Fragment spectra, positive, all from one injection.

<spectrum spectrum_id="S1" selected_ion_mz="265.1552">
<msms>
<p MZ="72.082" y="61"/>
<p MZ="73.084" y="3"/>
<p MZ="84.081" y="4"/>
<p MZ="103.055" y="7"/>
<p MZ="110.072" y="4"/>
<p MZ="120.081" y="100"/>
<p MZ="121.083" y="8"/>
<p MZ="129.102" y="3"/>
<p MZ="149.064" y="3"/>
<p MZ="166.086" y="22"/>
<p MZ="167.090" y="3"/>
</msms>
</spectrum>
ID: C14H21N2O3+; most likely C14H20N2O3 as [M+H]+. No structure assigned. Class: Carboxylic acids and derivatives. (p = 0.99). Eluted at 2.6 min.
Possible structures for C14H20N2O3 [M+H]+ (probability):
Valylphenylalanine, CC(C)C(N)C(=O)NC(Cc1ccccc1)C(=O)O: 0.10
none of these: 0.90
Peak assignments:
72.082: C4H10N+
84.081: C5H10N+
103.055: C8H7+
120.081: C8H10N+
166.086: C9H12NO2+

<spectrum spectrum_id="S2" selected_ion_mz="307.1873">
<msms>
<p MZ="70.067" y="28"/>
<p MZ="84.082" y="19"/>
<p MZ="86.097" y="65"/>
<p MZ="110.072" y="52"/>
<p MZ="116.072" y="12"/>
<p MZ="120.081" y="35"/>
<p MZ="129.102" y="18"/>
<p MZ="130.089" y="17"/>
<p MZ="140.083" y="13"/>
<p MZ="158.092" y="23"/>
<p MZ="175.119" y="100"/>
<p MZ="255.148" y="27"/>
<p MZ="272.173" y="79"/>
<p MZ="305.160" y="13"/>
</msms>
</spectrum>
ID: Low-mass fragments fit 116.072 C5H10NO2+, 86.097 C5H12N+, 84.082 C5H10N+, 70.067 C4H8N+. Possible markers: 86.097 (leucine or isoleucine immonium), 84.082 (lysine or pipecolate immonium), 70.067 (proline immonium). Eluted at 2.6 min.

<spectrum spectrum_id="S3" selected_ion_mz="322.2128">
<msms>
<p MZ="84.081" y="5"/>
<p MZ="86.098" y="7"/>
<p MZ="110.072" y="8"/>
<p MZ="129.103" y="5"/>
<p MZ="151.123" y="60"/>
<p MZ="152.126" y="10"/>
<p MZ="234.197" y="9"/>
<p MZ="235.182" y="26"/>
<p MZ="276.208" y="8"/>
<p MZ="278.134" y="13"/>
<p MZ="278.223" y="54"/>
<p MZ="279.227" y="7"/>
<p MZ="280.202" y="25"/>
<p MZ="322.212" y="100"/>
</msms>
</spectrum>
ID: Tentative composition C17H28N3O3+. A better scan would help confirm this. (p = 0.89). Eluted at 2.6 min.
Peak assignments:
84.081: C5H10N+
86.098: C5H12N+
110.072: C5H8N3+
129.103: C6H13N2O+
151.123: C9H15N2+
234.197: C14H24N3+
235.182: C14H23N2O+
276.208: C16H26N3O+
278.223: C16H28N3O+
280.202: C15H26N3O2+
322.212: C17H28N3O3+ (precursor)

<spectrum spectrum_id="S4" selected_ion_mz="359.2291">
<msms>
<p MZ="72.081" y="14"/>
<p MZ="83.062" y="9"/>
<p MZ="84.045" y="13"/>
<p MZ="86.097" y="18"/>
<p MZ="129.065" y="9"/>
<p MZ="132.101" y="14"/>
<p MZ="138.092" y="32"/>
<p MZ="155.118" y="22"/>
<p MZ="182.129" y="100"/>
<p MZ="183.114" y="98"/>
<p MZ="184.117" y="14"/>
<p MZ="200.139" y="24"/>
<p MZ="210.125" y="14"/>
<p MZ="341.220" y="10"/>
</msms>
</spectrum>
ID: Tentatively Gln-Val-Leu, CC(C)CC(NC(=O)C(NC(=O)C(N)CCC(N)=O)C(C)C)C(=O)O or a related isomer (C16H30N4O5, [M+H]+). (p = 0.52). Eluted at 2.6 min.
Possible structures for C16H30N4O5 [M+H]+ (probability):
Gln-Val-Leu, CC(C)CC(NC(=O)C(NC(=O)C(N)CCC(N)=O)C(C)C)C(=O)O: 0.37
Gln-Val-Ile, CCC(C)C(NC(=O)C(NC(=O)C(N)CCC(N)=O)C(C)C)C(=O)O: 0.11
none of these: 0.52
Peak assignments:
72.081: C4H10N+
83.062: C4H7N2+
84.045: C4H6NO+
86.097: C5H12N+
129.065: C5H9N2O2+
132.101: C6H14NO2+
138.092: C8H12NO+
155.118: C8H15N2O+
182.129: C9H16N3O+
183.114: C9H15N2O2+
200.139: C9H18N3O2+
210.125: C10H16N3O2+
341.220: C16H29N4O4+

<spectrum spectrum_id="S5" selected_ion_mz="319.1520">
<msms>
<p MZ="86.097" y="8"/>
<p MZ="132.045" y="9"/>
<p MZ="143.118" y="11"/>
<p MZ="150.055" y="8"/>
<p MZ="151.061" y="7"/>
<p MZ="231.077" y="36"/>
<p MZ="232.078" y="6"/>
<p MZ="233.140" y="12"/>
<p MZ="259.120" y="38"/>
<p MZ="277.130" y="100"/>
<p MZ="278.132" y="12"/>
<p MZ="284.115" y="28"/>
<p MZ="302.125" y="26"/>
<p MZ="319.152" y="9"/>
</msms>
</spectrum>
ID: Tentative composition C14H19N6O3+. A better scan would help confirm this. (p = 0.72). Eluted at 2.6 min.
Peak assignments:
86.097: C5H12N+
132.045: C8H6NO+
143.118: C7H15N2O+
150.055: C8H8NO2+
151.061: C6H7N4O+
231.077: C12H11N2O3+
233.140: C12H17N4O+
259.120: C13H15N4O2+
277.130: C13H17N4O3+
284.115: C14H14N5O2+
302.125: C14H16N5O3+
319.152: C14H19N6O3+ (precursor)

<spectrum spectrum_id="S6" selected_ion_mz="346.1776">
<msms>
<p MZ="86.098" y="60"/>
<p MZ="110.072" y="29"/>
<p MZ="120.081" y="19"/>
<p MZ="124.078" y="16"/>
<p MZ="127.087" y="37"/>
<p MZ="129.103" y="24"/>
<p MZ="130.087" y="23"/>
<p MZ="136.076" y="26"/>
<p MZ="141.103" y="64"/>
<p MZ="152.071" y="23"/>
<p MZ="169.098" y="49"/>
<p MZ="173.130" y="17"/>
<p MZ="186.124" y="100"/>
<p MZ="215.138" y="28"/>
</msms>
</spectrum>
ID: Low-mass fragments fit 124.078 C7H10NO+, 86.098 C5H12N+. Possible markers: 86.098 (leucine or isoleucine immonium). Eluted at 2.7 min.

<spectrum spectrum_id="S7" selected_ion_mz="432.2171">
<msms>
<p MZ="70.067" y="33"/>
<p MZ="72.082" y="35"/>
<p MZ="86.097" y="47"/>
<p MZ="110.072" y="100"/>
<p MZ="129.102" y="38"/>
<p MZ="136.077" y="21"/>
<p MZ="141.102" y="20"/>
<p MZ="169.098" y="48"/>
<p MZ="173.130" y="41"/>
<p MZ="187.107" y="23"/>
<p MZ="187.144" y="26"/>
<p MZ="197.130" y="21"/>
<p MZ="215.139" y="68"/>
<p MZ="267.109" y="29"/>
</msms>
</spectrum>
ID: Low-mass fragments fit 86.097 C5H12N+, 72.082 C4H10N+, 70.067 C4H8N+. Possible markers: 86.097 (leucine or isoleucine immonium), 70.067 (proline immonium). Eluted at 2.7 min.

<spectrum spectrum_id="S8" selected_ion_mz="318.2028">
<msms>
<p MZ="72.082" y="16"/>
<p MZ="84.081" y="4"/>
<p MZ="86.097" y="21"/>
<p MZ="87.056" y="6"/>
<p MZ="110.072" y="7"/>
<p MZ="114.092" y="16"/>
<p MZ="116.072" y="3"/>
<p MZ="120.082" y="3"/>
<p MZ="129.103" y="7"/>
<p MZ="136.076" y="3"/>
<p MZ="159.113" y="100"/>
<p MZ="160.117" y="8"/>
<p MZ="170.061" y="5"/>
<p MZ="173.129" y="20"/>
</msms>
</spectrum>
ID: Tentatively Ser-Val-Leu, CC(C)CC(NC(=O)C(NC(=O)C(N)CO)C(C)C)C(=O)O or a related isomer (C14H27N3O5, [M+H]+). Class: Carboxylic acids and derivatives. (p = 0.51). Eluted at 2.7 min.
Possible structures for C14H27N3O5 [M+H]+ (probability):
Ser-Val-Ile, CCC(C)C(NC(=O)C(NC(=O)C(N)CO)C(C)C)C(=O)O: 0.20
Ser-Val-Leu, CC(C)CC(NC(=O)C(NC(=O)C(N)CO)C(C)C)C(=O)O: 0.15
Ser-Leu-Val, CC(C)CC(NC(=O)C(N)CO)C(=O)NC(C(=O)O)C(C)C: 0.07
none of these: 0.58
Peak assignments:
72.082: C4H10N+
86.097: C5H12N+
87.056: C3H7N2O+
110.072: C5H8N3+
114.092: C6H12NO+
129.103: C6H13N2O+
159.113: C7H15N2O2+
170.061: C11H8NO+
173.129: C8H17N2O2+

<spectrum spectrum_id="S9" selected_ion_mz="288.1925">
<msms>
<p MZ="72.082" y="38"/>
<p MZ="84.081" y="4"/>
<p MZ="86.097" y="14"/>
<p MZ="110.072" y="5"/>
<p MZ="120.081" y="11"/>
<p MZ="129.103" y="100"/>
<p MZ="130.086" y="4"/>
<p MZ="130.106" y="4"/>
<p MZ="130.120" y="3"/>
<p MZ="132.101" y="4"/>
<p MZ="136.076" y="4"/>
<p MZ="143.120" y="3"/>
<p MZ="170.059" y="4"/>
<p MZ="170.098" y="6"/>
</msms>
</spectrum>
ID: C13H26N3O4+; most likely C13H25N3O4 as [M+H]+. No structure assigned. A better scan would help confirm this. (p = 0.80). Eluted at 2.7 min.
Possible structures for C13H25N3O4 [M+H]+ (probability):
Val-Gly-Ile, CCC(C)C(NC(=O)CNC(=O)C(N)C(C)C)C(=O)O: 0.06
Val-Gly-Leu, CC(C)CC(NC(=O)CNC(=O)C(N)C(C)C)C(=O)O: 0.04
none of these: 0.90
Peak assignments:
72.082: C4H10N+
84.081: C5H10N+
86.097: C5H12N+
110.072: C5H8N3+
120.081: C8H10N+
129.103: C6H13N2O+
130.086: C6H12NO2+
170.098: C12H12N+

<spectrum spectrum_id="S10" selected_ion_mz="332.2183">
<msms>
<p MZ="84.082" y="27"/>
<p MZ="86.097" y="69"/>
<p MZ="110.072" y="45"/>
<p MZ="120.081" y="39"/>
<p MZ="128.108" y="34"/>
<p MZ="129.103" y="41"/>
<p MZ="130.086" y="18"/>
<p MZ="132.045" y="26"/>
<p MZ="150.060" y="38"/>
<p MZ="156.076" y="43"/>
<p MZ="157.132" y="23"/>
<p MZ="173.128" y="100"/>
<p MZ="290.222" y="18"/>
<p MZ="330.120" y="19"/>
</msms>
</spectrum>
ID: C15H30N3O5+; most likely C15H29N3O5 as [M+H]+. No structure assigned. A better scan would help confirm this. (p = 0.93). Eluted at 2.7 min.
Possible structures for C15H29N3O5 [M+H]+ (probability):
Thr-Val-Ile, CCC(C)C(NC(=O)C(NC(=O)C(N)C(C)O)C(C)C)C(=O)O: 0.17
Thr-Val-Leu, CC(C)CC(NC(=O)C(NC(=O)C(N)C(C)O)C(C)C)C(=O)O: 0.16
none of these: 0.67
Peak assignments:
84.082: C5H10N+
86.097: C5H12N+
110.072: C5H8N3+
120.081: C8H10N+
128.108: C7H14NO+
129.103: C6H13N2O+
130.086: C6H12NO2+
132.045: C8H6NO+
156.076: C6H10N3O2+
157.132: C8H17N2O+
173.128: C8H17N2O2+

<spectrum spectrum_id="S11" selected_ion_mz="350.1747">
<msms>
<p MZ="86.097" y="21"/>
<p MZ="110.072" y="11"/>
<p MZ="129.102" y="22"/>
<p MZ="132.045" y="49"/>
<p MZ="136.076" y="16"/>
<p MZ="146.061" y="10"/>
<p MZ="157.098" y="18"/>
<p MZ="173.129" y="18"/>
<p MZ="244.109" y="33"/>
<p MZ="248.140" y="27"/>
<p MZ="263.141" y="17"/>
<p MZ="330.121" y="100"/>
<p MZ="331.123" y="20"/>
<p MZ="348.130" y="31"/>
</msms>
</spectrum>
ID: C14H28N3O5S+; most likely C14H27N3O5S as [M+H]+. No structure assigned. A better scan would help confirm this. (p = 0.85). Eluted at 2.8 min.
Possible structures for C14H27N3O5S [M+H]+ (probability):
Ser-Leu-Met, CSCCC(NC(=O)C(CC(C)C)NC(=O)C(N)CO)C(=O)O: 0.08
Leu-Ser-Met, CSCCC(NC(=O)C(CO)NC(=O)C(N)CC(C)C)C(=O)O: 0.04
Ser-Ile-Met, CCC(C)C(NC(=O)C(N)CO)C(=O)NC(CCSC)C(=O)O: 0.04
Ile-Ser-Met, CCC(C)C(N)C(=O)NC(CO)C(=O)NC(CCSC)C(=O)O: 0.04
none of these: 0.80
Peak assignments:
86.097: C5H12N+
110.072: C5H8N3+
129.102: C6H13N2O+
132.045: C8H6NO+
136.076: C8H10NO+
146.061: C9H8NO+
157.098: C7H13N2O2+
173.129: C8H17N2O2+
248.140: C13H18N3O2+

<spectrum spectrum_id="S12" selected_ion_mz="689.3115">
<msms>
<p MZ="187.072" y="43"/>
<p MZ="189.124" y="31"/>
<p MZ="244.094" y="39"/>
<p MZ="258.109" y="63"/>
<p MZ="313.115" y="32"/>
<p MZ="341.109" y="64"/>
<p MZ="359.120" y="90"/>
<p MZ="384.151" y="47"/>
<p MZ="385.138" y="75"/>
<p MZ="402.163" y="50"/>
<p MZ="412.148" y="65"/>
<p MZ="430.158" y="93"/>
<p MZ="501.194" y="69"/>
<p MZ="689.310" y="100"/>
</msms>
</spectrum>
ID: Tentative composition C27H45N8O13+. (p = 0.69). Eluted at 2.8 min.
Peak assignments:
189.124: C8H17N2O3+
689.310: C27H45N8O13+ (precursor)

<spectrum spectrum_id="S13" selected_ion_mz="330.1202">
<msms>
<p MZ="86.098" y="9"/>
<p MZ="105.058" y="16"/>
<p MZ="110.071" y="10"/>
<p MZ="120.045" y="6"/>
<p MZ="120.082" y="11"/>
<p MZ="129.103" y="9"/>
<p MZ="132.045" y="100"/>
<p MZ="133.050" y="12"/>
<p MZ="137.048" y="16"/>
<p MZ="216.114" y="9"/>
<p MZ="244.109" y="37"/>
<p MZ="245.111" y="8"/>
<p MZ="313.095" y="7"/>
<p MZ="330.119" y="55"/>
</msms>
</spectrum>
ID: Tentative composition C15H16N5O4+. A better scan would help confirm this. (p = 0.71). Eluted at 2.8 min.
Peak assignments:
110.071: C5H8N3+
120.045: C7H6NO+
120.082: C8H10N+
132.045: C8H6NO+
216.114: C12H14N3O+
244.109: C13H14N3O2+
313.095: C15H13N4O4+
330.119: C15H16N5O4+ (precursor)

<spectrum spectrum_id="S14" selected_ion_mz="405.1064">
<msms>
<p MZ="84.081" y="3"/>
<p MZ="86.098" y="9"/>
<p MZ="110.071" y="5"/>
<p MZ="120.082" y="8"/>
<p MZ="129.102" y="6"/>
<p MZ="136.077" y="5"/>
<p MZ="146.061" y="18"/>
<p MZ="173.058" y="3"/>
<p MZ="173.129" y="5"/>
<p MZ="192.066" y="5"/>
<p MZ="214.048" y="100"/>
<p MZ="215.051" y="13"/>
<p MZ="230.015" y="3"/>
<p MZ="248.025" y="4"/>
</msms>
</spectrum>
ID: [2M+Na]+ of C10H9NO3, probably (2-oxo-2,3-dihydro-1H-indol-3-yl)acetic acid, O=C(O)CC1C(O)=Nc2ccccc21. This ion alone may not settle the call. (p = 0.71). Eluted at 2.8 min.
Peak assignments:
120.082: C8H10N+
136.077: C8H10NO+
146.061: C9H8NO+ from *CC1C(O)=Nc2ccccc21
192.066: C10H10NO3+

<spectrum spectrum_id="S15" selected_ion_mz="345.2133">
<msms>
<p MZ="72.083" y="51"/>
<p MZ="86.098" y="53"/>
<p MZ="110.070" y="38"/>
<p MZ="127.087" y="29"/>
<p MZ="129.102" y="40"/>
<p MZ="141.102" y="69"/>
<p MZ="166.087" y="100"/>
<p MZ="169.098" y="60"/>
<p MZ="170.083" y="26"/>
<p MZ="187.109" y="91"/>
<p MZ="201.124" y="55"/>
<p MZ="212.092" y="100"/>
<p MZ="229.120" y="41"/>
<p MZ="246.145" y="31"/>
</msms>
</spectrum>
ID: C15H29N4O5+; most likely C15H28N4O5 as [M+H]+. No structure assigned. (p = 0.98). Eluted at 2.8 min.
Possible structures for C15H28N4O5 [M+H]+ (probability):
Val-Asn-Leu, CC(C)CC(NC(=O)C(CC(N)=O)NC(=O)C(N)C(C)C)C(=O)O: 0.15
Val-Asn-Ile, CCC(C)C(NC(=O)C(CC(N)=O)NC(=O)C(N)C(C)C)C(=O)O: 0.05
none of these: 0.80
Peak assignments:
72.083: C4H10N+
86.098: C5H12N+
110.070: C5H8N3+
127.087: C6H11N2O+
129.102: C6H13N2O+
141.102: C7H13N2O+
166.087: C9H12NO2+
169.098: C8H13N2O2+
170.083: C8H12NO3+
187.109: C8H15N2O3+
201.124: C9H17N2O3+
212.092: C10H14NO4+
229.120: C10H17N2O4+
246.145: C10H20N3O4+

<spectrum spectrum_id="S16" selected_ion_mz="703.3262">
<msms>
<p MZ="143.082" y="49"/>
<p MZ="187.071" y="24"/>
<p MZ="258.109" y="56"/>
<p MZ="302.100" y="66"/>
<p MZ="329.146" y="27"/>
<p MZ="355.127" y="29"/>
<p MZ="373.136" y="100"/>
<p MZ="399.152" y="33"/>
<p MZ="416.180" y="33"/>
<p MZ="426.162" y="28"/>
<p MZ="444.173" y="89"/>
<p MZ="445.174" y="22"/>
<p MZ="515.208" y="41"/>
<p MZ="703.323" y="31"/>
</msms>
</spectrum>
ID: C28H47N8O13+; most likely C28H46N8O13 as [M+H]+. No structure assigned. Class: Polypeptides. (p = 0.87). Eluted at 2.8 min.
Peak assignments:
143.082: C6H11N2O2+
703.323: C28H47N8O13+ (precursor)

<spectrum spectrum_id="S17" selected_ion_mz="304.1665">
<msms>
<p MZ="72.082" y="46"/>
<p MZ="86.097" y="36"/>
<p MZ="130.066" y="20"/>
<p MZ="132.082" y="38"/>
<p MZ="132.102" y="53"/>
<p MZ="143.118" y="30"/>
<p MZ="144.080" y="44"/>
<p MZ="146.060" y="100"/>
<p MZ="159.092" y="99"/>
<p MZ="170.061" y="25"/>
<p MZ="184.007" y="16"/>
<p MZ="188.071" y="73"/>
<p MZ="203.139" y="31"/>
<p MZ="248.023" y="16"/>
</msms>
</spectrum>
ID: [M+H]+ of C16H21N3O3; probably Val-trp, CC(C)C(N)C(=O)NC(Cc1c[nH]c2ccccc12)C(=O)O or a near isomer. Class: Carboxylic acids and derivatives. A better scan would help confirm this. (p = 0.77). Eluted at 2.9 min.
Possible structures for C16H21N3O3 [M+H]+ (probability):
tryptophylvaline, CC(C)C(NC(=O)C(N)Cc1c[nH]c2ccccc12)C(=O)O: 0.30
Val-trp, CC(C)C(N)C(=O)NC(Cc1c[nH]c2ccccc12)C(=O)O: 0.24
2-(2-aminopentanoylamino)-3-(1H-indol-3-yl)propanoic acid, CCCC(N)C(=O)NC(Cc1c[nH]c2ccccc12)C(=O)O: 0.04
none of these: 0.42
Peak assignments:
72.082: C4H10N+
86.097: C5H12N+
130.066: C9H8N+
132.082: C9H10N+
132.102: C6H14NO2+
143.118: C7H15N2O+
144.080: C10H10N+
146.060: C9H8NO+
159.092: C10H11N2+
170.061: C11H8NO+
188.071: C11H10NO2+

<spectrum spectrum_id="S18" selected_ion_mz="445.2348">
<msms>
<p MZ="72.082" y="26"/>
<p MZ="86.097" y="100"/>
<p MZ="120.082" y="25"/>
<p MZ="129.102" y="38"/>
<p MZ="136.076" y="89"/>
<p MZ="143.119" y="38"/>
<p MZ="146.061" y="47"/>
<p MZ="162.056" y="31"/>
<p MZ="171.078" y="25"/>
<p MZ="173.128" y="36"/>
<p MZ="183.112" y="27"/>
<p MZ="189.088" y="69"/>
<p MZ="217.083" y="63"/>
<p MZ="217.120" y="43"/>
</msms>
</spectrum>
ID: Low-mass fragments fit 86.097 C5H12N+, 72.082 C4H10N+. Possible markers: 86.097 (leucine or isoleucine immonium). Eluted at 2.9 min.

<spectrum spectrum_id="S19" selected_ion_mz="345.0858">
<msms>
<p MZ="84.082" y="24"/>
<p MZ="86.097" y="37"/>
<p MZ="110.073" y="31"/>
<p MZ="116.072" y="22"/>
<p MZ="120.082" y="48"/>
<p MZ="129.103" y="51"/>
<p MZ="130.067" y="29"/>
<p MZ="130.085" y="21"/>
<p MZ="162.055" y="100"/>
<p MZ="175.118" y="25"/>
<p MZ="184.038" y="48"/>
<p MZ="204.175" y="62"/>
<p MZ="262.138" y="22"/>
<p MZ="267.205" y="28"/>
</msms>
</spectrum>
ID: Tentative composition C18H14N2NaO4+. This ion alone may not settle the call. Eluted at 2.9 min.

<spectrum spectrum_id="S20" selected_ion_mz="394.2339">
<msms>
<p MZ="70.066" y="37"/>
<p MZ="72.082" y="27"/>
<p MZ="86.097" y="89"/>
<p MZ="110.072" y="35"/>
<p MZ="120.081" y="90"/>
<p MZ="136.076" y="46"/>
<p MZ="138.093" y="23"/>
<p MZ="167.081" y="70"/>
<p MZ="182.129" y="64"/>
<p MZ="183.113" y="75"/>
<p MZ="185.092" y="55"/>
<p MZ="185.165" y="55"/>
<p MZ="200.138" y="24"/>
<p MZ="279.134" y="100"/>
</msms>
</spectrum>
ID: Tentative composition C20H32N3O5+. (p = 0.67). Eluted at 2.9 min.
Peak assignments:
70.066: C4H8N+
72.082: C4H10N+
86.097: C5H12N+
110.072: C5H8N3+
120.081: C8H10N+
136.076: C8H10NO+
138.093: C8H12NO+
167.081: C8H11N2O2+
182.129: C9H16N3O+
183.113: C9H15N2O2+
185.092: C8H13N2O3+
185.165: C10H21N2O+
200.138: C9H18N3O2+
279.134: C14H19N2O4+

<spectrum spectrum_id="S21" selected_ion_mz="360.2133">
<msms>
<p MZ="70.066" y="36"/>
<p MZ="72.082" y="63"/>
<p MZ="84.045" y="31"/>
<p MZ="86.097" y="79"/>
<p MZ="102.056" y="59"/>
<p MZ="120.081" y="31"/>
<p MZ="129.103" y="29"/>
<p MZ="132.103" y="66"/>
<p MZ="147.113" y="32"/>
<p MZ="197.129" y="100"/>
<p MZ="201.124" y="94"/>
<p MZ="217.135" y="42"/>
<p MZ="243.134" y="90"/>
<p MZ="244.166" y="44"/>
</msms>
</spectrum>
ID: Tentatively Glu-Leu-Val, CC(C)CC(NC(=O)C(N)CCC(=O)O)C(=O)NC(C(=O)O)C(C)C or a related isomer (C16H29N3O6, [M+H]+). (p = 0.51). Eluted at 2.9 min.
Possible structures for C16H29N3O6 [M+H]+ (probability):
Val-Glu-Leu, CC(C)CC(NC(=O)C(CCC(=O)O)NC(=O)C(N)C(C)C)C(=O)O: 0.11
Glu-Leu-Val, CC(C)CC(NC(=O)C(N)CCC(=O)O)C(=O)NC(C(=O)O)C(C)C: 0.06
Val-Glu-Ile, CCC(C)C(NC(=O)C(CCC(=O)O)NC(=O)C(N)C(C)C)C(=O)O: 0.06
Glu-Val-Leu, CC(C)CC(NC(=O)C(NC(=O)C(N)CCC(=O)O)C(C)C)C(=O)O: 0.04
Glu-Ile-Val, CCC(C)C(NC(=O)C(N)CCC(=O)O)C(=O)NC(C(=O)O)C(C)C: 0.03
none of these: 0.70
Peak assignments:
70.066: C4H8N+
72.082: C4H10N+
84.045: C4H6NO+
86.097: C5H12N+
102.056: C4H8NO2+
120.081: C8H10N+
129.103: C6H13N2O+
132.103: C6H14NO2+
147.113: C6H15N2O2+
197.129: C10H17N2O2+
201.124: C9H17N2O3+
217.135: C13H17N2O+
243.134: C11H19N2O4+
244.166: C11H22N3O3+

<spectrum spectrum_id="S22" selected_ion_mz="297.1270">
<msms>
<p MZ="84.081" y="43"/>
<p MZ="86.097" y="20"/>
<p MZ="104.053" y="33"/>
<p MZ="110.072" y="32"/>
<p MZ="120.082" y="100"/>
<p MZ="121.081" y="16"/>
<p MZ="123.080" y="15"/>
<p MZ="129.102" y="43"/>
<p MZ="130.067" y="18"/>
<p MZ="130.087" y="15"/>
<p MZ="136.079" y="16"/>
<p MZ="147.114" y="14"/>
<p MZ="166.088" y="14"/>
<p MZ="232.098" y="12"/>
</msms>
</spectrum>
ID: [M+H]+ of C14H20N2O3S; probably H-Met-Phe-OH, CSCCC(N)C(=O)NC(Cc1ccccc1)C(=O)O or a near isomer. Class: Carboxylic acids and derivatives. A better scan would help confirm this. (p = 0.71). Eluted at 3.0 min.
Possible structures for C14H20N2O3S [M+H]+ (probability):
H-Met-Phe-OH, CSCCC(N)C(=O)NC(Cc1ccccc1)C(=O)O: 0.71
none of these: 0.29
Peak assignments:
84.081: C5H10N+
86.097: C5H12N+
104.053: C4H10NS+
120.082: C8H10N+
121.081: C4H13N2S+
123.080: C8H11O+
129.102: C6H13N2O+
130.067: C9H8N+
130.087: C6H12NO2+
136.079: C5H14NOS+
147.114: C6H15N2O2+
166.088: C9H12NO2+
232.098: C13H14NO3+

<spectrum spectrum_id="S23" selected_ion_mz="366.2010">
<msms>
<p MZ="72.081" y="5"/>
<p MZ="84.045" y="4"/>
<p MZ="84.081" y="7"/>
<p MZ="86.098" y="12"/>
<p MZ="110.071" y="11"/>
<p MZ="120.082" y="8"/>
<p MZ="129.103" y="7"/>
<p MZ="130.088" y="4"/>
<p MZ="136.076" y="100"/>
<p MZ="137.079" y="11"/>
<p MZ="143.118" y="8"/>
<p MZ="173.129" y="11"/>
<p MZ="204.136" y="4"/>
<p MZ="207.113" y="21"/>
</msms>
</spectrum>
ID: C18H28N3O5+; most likely C18H27N3O5 as [M+H]+. No structure assigned. (p = 0.96). Eluted at 3.0 min.
Possible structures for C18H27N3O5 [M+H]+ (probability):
Ala-Tyr-Leu, CC(C)CC(NC(=O)C(Cc1ccc(O)cc1)NC(=O)C(C)N)C(=O)O: 0.05
Ala-Tyr-Ile, CCC(C)C(NC(=O)C(Cc1ccc(O)cc1)NC(=O)C(C)N)C(=O)O: 0.04
Tyr-Ala-Leu, CC(C)CC(NC(=O)C(C)NC(=O)C(N)Cc1ccc(O)cc1)C(=O)O: 0.04
none of these: 0.87
Peak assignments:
72.081: C4H10N+
84.081: C5H10N+
86.098: C5H12N+
110.071: C5H8N3+
120.082: C8H10N+
129.103: C6H13N2O+
130.088: C6H12NO2+
136.076: C8H10NO+
143.118: C7H15N2O+
173.129: C8H17N2O2+
204.136: C8H18N3O3+
207.113: C11H15N2O2+

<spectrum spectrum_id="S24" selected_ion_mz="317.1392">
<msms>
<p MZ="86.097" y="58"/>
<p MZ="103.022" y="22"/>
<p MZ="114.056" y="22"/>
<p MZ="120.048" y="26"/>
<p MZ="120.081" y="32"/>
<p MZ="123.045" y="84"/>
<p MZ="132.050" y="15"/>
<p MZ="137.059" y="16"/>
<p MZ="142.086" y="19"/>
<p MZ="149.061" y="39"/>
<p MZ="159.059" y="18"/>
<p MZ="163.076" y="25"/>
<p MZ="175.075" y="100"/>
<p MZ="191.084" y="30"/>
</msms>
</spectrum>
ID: Low-mass fragments fit 114.056 C5H8NO2+, 86.097 C5H12N+. Possible markers: 86.097 (leucine or isoleucine immonium). Eluted at 3.0 min.

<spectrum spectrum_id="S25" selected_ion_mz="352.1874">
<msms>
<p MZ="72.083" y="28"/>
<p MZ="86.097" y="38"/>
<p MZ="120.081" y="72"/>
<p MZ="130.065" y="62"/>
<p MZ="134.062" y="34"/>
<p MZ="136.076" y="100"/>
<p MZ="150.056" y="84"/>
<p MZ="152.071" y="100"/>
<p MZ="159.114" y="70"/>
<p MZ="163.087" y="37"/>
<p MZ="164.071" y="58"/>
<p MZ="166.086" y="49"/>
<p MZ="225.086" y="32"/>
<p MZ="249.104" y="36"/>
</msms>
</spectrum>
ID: Tentatively Ser-Val-Phe, CC(C)C(NC(=O)C(N)CO)C(=O)NC(Cc1ccccc1)C(=O)O or a related isomer (C17H25N3O5, [M+H]+). (p = 0.51). Eluted at 3.0 min.
Possible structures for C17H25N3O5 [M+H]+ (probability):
Val-Ser-Phe, CC(C)C(N)C(=O)NC(CO)C(=O)NC(Cc1ccccc1)C(=O)O: 0.15
Ser-Val-Phe, CC(C)C(NC(=O)C(N)CO)C(=O)NC(Cc1ccccc1)C(=O)O: 0.06
none of these: 0.79
Peak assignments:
72.083: C4H10N+
86.097: C5H12N+
120.081: C8H10N+
130.065: C9H8N+
134.062: C8H8NO+
136.076: C8H10NO+
150.056: C8H8NO2+
152.071: C8H10NO2+
159.114: C7H15N2O2+
163.087: C9H11N2O+
164.071: C9H10NO2+
166.086: C9H12NO2+
225.086: C10H13N2O4+
249.104: C16H13N2O+

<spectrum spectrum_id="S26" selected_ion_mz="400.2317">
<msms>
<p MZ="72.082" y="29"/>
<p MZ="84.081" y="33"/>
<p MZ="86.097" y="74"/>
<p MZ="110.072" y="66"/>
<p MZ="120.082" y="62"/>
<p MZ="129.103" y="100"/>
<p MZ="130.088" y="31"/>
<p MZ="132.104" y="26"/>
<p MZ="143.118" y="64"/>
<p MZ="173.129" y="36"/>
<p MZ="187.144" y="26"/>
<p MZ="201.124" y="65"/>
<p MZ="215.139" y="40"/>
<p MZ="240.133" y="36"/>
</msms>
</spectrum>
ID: Low-mass fragments fit 86.097 C5H12N+, 84.081 C5H10N+, 72.082 C4H10N+. Possible markers: 86.097 (leucine or isoleucine immonium), 84.081 (lysine or pipecolate immonium). Eluted at 3.0 min.

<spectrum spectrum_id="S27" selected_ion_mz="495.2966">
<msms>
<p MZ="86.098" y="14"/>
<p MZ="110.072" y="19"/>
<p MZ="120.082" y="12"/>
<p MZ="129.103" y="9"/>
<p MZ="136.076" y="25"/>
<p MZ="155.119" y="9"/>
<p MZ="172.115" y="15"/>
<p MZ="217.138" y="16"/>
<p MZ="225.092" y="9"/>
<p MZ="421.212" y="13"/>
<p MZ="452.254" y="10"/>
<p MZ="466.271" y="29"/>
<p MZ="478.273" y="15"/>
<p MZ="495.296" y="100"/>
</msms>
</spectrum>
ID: Tentative composition C28H39N4O4+. (p = 0.55). Eluted at 3.1 min.
Possible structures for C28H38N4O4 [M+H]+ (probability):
O=C1CC2NCCCNCCCCN(CCCN1)C(=O)CCc1ccc(O)c(c1)Oc1ccc2cc1 (in silico): 0.15
none of these: 0.85
Peak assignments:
86.098: C5H12N+
110.072: C5H8N3+
120.082: C8H10N+
129.103: C6H13N2O+
136.076: C8H10NO+
155.119: C8H15N2O+
225.092: C15H13O2+
421.212: C25H29N2O4+
452.254: C26H34N3O4+
466.271: C27H36N3O4+
478.273: C28H36N3O4+
495.296: C28H39N4O4+ (precursor)

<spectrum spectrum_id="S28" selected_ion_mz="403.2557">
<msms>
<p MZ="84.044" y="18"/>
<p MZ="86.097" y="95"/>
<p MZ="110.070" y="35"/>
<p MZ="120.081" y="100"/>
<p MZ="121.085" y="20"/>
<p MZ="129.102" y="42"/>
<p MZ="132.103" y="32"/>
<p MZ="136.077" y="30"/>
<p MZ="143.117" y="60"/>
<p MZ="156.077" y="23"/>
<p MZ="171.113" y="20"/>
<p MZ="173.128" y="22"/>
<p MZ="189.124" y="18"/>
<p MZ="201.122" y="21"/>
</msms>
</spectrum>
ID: C18H35N4O6+; most likely C18H34N4O6 as [M+H]+. No structure assigned. (p = 0.72). Eluted at 3.1 min.
Peak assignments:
84.044: C4H6NO+
86.097: C5H12N+
110.070: C5H8N3+
120.081: C8H10N+
129.102: C6H13N2O+
132.103: C6H14NO2+
136.077: C8H10NO+
143.117: C7H15N2O+
156.077: C6H10N3O2+
171.113: C8H15N2O2+
173.128: C8H17N2O2+
189.124: C8H17N2O3+
201.122: C9H17N2O3+

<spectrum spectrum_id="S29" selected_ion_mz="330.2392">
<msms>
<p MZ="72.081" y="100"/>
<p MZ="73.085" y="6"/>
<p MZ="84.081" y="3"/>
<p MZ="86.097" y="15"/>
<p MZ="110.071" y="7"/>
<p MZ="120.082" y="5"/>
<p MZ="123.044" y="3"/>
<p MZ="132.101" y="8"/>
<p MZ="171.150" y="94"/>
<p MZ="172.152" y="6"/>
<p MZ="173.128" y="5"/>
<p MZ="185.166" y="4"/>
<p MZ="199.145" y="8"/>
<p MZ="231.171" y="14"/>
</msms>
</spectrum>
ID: C16H32N3O4+; most likely C16H31N3O4 as [M+H]+. No structure assigned. (p = 0.96). Eluted at 3.1 min.
Possible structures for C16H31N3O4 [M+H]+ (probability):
Val-Val-Leu, CC(C)CC(NC(=O)C(NC(=O)C(N)C(C)C)C(C)C)C(=O)O: 0.29
Val-Val-Ile, CCC(C)C(NC(=O)C(NC(=O)C(N)C(C)C)C(C)C)C(=O)O: 0.18
none of these: 0.53
Peak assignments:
72.081: C4H10N+
86.097: C5H12N+
110.071: C5H8N3+
120.082: C8H10N+
132.101: C6H14NO2+
171.150: C9H19N2O+
173.128: C8H17N2O2+
185.166: C10H21N2O+
199.145: C10H19N2O2+
231.171: C11H23N2O3+

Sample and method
Organism or sample type: Mus musculus
Instrument: maXis
Study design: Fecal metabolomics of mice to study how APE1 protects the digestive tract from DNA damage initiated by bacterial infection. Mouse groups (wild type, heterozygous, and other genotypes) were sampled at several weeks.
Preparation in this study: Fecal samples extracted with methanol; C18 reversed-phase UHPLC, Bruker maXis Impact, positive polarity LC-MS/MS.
This injection: extract: methanol; method: C18 RP-UHPLC, positive mode, maXis Impact; material: feces
Dataset: SEED Mouse Fecal
Tags: mouse, fecal, SEED
